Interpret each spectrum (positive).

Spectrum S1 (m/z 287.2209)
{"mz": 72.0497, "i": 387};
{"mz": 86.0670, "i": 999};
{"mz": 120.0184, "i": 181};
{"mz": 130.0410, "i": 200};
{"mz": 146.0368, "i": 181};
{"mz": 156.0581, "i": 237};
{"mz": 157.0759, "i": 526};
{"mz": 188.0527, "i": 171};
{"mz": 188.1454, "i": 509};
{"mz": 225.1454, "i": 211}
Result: Unknown. RT = 3.6 min

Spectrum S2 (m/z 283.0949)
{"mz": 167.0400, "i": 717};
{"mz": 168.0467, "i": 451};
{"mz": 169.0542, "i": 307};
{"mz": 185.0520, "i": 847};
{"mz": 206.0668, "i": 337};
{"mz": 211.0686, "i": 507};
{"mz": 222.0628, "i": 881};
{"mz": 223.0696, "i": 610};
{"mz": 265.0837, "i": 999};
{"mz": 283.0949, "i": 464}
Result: Neutral losses: H2O to 265.0837. RT = 3.6 min

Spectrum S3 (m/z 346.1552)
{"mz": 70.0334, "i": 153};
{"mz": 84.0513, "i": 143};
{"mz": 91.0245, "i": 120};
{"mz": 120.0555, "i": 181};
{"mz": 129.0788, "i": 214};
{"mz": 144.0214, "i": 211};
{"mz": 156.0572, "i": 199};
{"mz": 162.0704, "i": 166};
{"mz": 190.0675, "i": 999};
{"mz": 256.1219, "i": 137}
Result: Fragments with one fitting formula: 120.0555 C6H6N3+. RT = 3.6 min

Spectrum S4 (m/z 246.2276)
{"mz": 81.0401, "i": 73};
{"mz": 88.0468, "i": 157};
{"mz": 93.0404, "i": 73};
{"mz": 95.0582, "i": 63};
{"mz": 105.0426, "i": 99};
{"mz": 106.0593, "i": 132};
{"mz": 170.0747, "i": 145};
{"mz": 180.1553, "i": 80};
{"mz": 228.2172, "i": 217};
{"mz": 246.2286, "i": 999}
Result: Neutral losses: H2O to 228.2172. RT = 3.8 min

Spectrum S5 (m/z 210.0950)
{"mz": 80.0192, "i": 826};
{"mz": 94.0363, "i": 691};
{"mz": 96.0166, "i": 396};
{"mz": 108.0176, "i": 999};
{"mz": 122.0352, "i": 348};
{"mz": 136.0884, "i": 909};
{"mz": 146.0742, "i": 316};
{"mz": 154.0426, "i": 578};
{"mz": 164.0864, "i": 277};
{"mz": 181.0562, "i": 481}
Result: No confident match or formula. RT = 3.8 min

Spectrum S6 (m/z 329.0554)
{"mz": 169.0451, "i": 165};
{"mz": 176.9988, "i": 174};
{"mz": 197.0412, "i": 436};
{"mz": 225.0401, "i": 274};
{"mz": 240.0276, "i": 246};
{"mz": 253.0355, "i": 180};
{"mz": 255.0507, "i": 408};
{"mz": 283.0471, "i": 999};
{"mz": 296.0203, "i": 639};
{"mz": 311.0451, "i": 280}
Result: Neutral losses: H2O to 311.0451. Tentative formulas, best first: C17H8F3N2O2+ (71% of fragment height); C12H14N2O7P+ (63% of fragment height). If right, neutral C17H7F3N2O2, [M+H]+. If C17H8F3N2O2+: fragment formulas: 283.0471 C16H6F3N2+, 240.0276 C11H5F3NO2+. RT = 3.9 min

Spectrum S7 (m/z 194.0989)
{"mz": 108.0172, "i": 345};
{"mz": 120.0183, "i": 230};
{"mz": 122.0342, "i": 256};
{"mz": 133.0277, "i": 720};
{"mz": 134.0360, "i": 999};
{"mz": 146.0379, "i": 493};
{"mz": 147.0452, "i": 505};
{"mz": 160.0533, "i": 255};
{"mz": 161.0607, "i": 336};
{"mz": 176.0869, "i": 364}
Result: Neutral losses: H2O to 176.0869. RT = 4.0 min

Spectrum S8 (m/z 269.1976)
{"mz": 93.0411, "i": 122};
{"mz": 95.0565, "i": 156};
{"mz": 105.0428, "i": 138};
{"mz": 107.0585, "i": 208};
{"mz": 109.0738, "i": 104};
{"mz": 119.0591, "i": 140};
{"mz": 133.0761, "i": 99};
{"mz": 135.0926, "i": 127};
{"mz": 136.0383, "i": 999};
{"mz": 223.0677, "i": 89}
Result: Fragments with one fitting formula: 133.0761 C8H9N2+. RT = 4.1 min

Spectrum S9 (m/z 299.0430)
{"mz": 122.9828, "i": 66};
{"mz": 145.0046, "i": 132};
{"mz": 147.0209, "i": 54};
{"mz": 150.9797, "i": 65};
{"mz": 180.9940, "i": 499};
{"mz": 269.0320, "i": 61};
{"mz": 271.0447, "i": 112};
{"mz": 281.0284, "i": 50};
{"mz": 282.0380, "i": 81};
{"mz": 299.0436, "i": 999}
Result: Neutral losses: CH2O to 269.0320. RT = 4.2 min

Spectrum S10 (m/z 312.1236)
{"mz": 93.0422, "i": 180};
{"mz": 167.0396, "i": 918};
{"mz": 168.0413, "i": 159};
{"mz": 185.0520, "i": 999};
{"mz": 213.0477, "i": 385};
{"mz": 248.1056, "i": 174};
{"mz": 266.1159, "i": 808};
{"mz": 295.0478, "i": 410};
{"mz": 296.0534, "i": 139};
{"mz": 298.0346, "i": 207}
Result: Unknown. RT = 4.4 min

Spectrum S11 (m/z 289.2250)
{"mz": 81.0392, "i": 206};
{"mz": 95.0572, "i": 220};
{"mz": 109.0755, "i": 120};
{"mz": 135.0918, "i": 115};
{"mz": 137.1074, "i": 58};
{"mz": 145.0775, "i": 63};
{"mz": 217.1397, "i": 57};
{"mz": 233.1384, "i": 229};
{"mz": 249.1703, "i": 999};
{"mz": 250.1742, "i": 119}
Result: Fragments with one fitting formula: 137.1074 C8H13N2+, 109.0755 C6H9N2+. RT = 4.9 min

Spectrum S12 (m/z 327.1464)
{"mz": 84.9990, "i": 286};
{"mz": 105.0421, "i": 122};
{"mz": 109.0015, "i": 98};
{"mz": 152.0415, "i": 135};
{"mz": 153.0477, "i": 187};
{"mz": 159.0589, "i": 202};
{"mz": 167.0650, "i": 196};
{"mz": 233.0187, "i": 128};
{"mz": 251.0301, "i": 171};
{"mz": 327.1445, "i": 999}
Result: Not annotated. RT = 5.0 min

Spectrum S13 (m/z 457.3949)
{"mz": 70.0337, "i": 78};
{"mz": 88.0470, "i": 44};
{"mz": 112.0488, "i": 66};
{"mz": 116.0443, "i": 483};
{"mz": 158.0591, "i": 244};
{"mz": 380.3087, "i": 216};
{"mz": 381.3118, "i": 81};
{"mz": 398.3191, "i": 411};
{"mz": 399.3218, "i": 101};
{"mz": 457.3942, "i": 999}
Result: Neutral losses: C3H9N to 398.3191. RT = 5.0 min

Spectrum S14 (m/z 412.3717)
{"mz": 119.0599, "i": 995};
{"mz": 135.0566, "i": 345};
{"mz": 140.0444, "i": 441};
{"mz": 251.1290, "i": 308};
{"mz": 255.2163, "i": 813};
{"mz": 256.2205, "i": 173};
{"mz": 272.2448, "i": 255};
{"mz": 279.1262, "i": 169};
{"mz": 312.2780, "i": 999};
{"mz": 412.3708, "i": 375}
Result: Fragments with one fitting formula: 119.0599 C7H7N2+. RT = 5.2 min

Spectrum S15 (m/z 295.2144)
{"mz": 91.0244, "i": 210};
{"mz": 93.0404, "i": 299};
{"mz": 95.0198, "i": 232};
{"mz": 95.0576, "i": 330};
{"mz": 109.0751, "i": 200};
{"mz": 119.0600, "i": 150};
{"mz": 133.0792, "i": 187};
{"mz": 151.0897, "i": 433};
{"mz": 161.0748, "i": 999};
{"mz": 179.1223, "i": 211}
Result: Fragments with one fitting formula: 119.0600 C7H7N2+. RT = 5.2 min

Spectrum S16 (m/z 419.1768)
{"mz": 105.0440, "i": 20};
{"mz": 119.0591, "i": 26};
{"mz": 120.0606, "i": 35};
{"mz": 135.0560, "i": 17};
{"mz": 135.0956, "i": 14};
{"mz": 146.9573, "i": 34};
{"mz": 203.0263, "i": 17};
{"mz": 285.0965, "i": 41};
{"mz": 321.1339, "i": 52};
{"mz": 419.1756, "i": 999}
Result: Fragments with one fitting formula: 105.0440 C6H5N2+. RT = 5.2 min

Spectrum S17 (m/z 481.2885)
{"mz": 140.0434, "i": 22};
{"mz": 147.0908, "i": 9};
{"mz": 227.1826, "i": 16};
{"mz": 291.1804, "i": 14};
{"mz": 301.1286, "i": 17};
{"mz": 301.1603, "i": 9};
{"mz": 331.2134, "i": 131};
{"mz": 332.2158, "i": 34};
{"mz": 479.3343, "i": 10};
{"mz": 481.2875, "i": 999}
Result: Fragments with one fitting formula: 147.0908 C9H11N2+. RT = 5.3 min

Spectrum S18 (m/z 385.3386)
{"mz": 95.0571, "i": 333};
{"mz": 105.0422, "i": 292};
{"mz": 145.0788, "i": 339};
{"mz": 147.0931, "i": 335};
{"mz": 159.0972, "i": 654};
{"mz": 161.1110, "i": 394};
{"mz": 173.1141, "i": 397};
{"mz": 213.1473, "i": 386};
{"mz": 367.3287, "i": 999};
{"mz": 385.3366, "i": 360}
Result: Neutral losses: H2O to 367.3287. RT = 6.1 min

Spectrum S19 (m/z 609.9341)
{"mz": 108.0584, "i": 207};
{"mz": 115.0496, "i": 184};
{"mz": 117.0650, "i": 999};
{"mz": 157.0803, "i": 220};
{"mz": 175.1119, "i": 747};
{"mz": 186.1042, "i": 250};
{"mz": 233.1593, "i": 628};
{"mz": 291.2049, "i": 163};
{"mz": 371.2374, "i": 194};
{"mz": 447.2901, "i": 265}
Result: Fragments with one fitting formula: 117.0650 C4H9N2O2+, 115.0496 C4H7N2O2+. RT = 6.2 min

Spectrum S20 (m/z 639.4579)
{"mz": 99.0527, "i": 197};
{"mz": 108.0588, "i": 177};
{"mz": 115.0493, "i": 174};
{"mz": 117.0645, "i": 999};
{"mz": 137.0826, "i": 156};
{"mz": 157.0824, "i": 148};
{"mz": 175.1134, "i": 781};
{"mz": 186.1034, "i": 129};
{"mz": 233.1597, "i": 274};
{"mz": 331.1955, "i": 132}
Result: Fragments with one fitting formula: 115.0493 C4H7N2O2+. RT = 6.3 min

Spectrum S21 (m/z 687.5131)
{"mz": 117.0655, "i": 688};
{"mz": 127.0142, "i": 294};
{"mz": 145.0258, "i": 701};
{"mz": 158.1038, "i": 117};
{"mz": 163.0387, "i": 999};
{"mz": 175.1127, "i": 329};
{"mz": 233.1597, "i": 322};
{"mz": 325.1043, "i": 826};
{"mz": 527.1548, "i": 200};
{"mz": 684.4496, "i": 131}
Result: Fragments with one fitting formula: 117.0655 C4H9N2O2+. RT = 6.4 min

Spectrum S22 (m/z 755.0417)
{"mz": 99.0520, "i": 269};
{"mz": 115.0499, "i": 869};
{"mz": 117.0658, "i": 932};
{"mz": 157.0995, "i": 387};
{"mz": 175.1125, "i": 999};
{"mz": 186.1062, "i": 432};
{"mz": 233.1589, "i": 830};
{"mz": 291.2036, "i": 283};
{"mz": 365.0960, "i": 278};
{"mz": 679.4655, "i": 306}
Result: Fragments with one fitting formula: 117.0658 C4H9N2O2+, 115.0499 C4H7N2O2+. RT = 6.9 min

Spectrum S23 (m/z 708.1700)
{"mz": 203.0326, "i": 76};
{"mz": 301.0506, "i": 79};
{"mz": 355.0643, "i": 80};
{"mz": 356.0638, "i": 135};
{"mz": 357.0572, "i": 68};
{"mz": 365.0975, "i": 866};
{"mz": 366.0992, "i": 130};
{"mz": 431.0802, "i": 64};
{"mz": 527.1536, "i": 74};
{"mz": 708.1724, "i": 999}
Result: Tentative formulas, best first: C31H35NO16P+ (100% of fragment height). RT = 6.9 min

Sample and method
Mass spectrometer: impact HD
Medium: ISP2 agar
Extract: 50% methanol in water
Method: C18 reversed phase, positive ESI, Q-TOF (impact HD)
Run type: medium control
Project: Amycolatopsis sp AA4 - small dataset
MassIVE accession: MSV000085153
